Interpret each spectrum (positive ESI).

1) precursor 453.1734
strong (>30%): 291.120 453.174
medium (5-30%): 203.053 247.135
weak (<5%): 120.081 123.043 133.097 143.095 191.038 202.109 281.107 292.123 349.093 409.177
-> Likely formula C20H30O10 ([M+Na]+, ion C20H30NaO10+). A better scan would help confirm this. Confidence 0.92. Observed at 216 s.
Fragment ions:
  m/z 123.043 C7H7O2+
  m/z 203.053 C6H12NaO6+
  m/z 291.120 C14H20NaO5+
  m/z 453.174 C20H30NaO10+ (precursor)

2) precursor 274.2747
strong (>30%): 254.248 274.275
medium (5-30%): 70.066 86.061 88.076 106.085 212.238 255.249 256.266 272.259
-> Ion formula C16H36NO2+; adduct and structure open. Observed at 321 s.

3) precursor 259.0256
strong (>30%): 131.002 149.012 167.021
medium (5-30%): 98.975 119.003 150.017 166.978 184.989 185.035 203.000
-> Reads as metal adduct ion. Confidence 0.82. Observed at 352 s.

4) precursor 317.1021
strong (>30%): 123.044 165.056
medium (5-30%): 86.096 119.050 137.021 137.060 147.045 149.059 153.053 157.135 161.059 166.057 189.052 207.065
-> Fragments with one fitting formula: 137.060 C8H9O2+, 86.096 C5H12N+. Observed at 181 s.

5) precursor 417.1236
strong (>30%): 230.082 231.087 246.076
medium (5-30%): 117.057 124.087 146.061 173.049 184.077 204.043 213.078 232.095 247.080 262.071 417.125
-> Likely formula C19H20N4O5S ([M+H]+, ion C19H21N4O5S+). Likely class: Benzene and substituted derivatives. Confidence 0.75. Observed at 224 s.
Fragment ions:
  m/z 124.087 C6H10N3+
  m/z 146.061 C9H8NO+
  m/z 173.049 C5H9N4OS+
  m/z 232.095 C11H12N4O2+•
  m/z 246.076 C13H12NO4+
  m/z 262.071 C13H12NO5+
  m/z 417.125 C19H21N4O5S+ (precursor)

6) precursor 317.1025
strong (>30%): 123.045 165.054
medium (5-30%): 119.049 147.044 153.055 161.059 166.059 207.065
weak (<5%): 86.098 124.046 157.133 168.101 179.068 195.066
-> Likely formula C17H16O6 ([M+H]+, ion C17H17O6+). Confidence 0.85. Observed at 186 s.
Fragment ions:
  m/z 119.049 C8H7O+
  m/z 123.045 C7H7O2+
  m/z 147.044 C9H7O2+
  m/z 153.055 C8H9O3+
  m/z 161.059 C10H9O2+
  m/z 165.054 C9H9O3+
  m/z 207.065 C11H11O4+

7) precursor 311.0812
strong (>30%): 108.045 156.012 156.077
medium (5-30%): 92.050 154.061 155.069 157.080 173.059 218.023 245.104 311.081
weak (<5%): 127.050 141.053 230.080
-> Likely Sulfadimethoxine, COc1cc(NS(=O)(=O)c2ccc(N)cc2)nc(OC)n1 (C12H14N4O4S, [M+H]+). Confidence 0.79. Observed at 231 s.
Candidates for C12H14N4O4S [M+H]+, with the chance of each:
  Sulfadimethoxine, COc1cc(NS(=O)(=O)c2ccc(N)cc2)nc(OC)n1: 79%
  sulphamoprine, COc1cc(OC)nc(NS(=O)(=O)c2ccc(N)cc2)n1: 9%
  Sulfadoxine, COc1ncnc(NS(=O)(=O)c2ccc(N)cc2)c1OC: 5%
  other: 7%
Fragment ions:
  m/z 92.050 C6H6N+
  m/z 108.045 C6H6NO+
  m/z 154.061 C6H8N3O2+
  m/z 156.012 C6H6NO2S+
  m/z 156.077 C6H10N3O2+
  m/z 218.023 C6H8N3O4S+
  m/z 245.104 C12H13N4O2+
  m/z 311.081 C12H15N4O4S+ (precursor)

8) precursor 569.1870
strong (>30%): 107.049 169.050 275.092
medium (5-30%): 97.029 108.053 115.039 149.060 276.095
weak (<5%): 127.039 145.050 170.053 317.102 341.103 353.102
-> Likely formula C26H32O14 ([M+H]+, ion C26H33O14+). Confidence 1.00. Observed at 207 s.
Candidates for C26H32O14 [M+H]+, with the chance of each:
  O=C(CCc1ccc(O)cc1)c1c(O)cc(O)cc1OC1OC(COC2OCC(O)C(O)C2O)C(O)C(O)C1O: 30%
  Phloretin xylosyl-galactoside, O=C(CCc1ccc(O)cc1)c1c(O)cc(O)cc1OC1OC(CO)C(O)C(O)C1OC1OC(CO)C(O)C1O: 4%
  other: 66%
Fragment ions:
  m/z 97.029 C5H5O2+
  m/z 107.049 C7H7O+
  m/z 115.039 C5H7O3+
  m/z 127.039 C6H7O3+
  m/z 149.060 C9H9O2+
  m/z 169.050 C8H9O4+
  m/z 275.092 C15H15O5+
  m/z 317.102 C17H17O6+

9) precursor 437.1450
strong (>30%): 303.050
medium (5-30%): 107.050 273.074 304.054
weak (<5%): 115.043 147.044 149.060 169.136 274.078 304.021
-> Likely Phloridzin, O=C(CCc1ccc(O)cc1)c1c(O)cc(O)cc1OC1OC(CO)C(O)C(O)C1O or a close isomer (C21H24O10, [M+H]+). A better scan would help confirm this. Confidence 0.73. Observed at 210 s.
Candidates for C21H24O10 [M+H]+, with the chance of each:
  Phloridzin, O=C(CCc1ccc(O)cc1)c1c(O)cc(O)cc1OC1OC(CO)C(O)C(O)C1O: 73%
  Trilobatin, O=C(CCc1ccc(O)cc1)c1c(O)cc(OC2OC(CO)C(O)C(O)C2O)cc1O: 7%
  other: 20%
Fragment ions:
  m/z 107.050 C7H7O+
  m/z 303.050 C15H11O7+

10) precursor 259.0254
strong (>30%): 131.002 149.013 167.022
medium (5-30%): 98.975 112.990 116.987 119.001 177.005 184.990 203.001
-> Reads as metal adduct ion. Confidence 0.82. Observed at 279 s.

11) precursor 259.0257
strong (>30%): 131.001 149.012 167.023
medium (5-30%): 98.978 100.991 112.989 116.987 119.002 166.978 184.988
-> Reads as metal adduct ion. Confidence 0.82. Observed at 284 s.

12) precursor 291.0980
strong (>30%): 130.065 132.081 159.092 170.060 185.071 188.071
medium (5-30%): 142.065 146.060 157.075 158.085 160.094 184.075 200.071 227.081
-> Tentatively Malonyltryptophan, O=C(O)CC(=O)NC(Cc1c[nH]c2ccccc12)C(=O)O (C14H14N2O5, [M+H]+). Likely class: Carboxylic acids and derivatives. Confidence 0.66. Observed at 189 s.
Candidates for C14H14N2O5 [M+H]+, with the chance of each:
  Malonyltryptophan, O=C(O)CC(=O)NC(Cc1c[nH]c2ccccc12)C(=O)O: 66%
  other: 34%
Fragment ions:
  m/z 130.065 C9H8N+
  m/z 132.081 C9H10N+
  m/z 142.065 C10H8N+
  m/z 146.060 C9H8NO+
  m/z 157.075 C10H9N2+
  m/z 159.092 C10H11N2+
  m/z 170.060 C11H8NO+
  m/z 184.075 C12H10NO+
  m/z 185.071 C11H9N2O+
  m/z 188.071 C11H10NO2+
  m/z 200.071 C12H10NO2+
  m/z 227.081 C13H11N2O2+

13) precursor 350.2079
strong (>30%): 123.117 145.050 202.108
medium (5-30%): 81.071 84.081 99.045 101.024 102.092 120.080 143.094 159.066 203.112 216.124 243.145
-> Likely formula C18H27N3O4 ([M+H]+, ion C18H28N3O4+). A better scan would help confirm this. Confidence 0.76. Observed at 191 s.
Fragment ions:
  m/z 81.071 C6H9+
  m/z 84.081 C5H10N+
  m/z 99.045 C5H7O2+
  m/z 101.024 C4H5O3+
  m/z 102.092 C5H12NO+
  m/z 120.080 C8H10N+
  m/z 123.117 C9H15+
  m/z 145.050 C6H9O4+
  m/z 159.066 C7H11O4+
  m/z 202.108 C9H16NO4+

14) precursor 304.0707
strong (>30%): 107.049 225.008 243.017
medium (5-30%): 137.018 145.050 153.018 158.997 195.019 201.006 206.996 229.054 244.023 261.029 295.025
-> Fragments with one fitting formula: 145.050 C6H9O4+, 107.049 C7H7O+. Observed at 209 s.

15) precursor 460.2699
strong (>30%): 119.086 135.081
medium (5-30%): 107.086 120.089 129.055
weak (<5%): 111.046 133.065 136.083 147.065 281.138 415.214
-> Fragments with one fitting formula: 135.081 C9H11O+, 129.055 C6H9O3+, 119.086 C9H11+, 107.086 C8H11+. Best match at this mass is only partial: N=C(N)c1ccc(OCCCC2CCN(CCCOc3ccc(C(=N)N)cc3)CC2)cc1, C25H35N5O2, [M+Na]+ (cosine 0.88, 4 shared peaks). Observed at 348 s.

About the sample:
Organism or sample type: Malus domestica
Acquired on: maXis
Preparation in this study: Methanol-water or ethanol-water extraction with internal standards (sulfa drugs); C18 reversed-phase UHPLC, Bruker maXis Impact QTOF, positive electrospray, LC-MS/MS.
Sample metadata: strain: Newtown Pippin; material: apple cider
Accession: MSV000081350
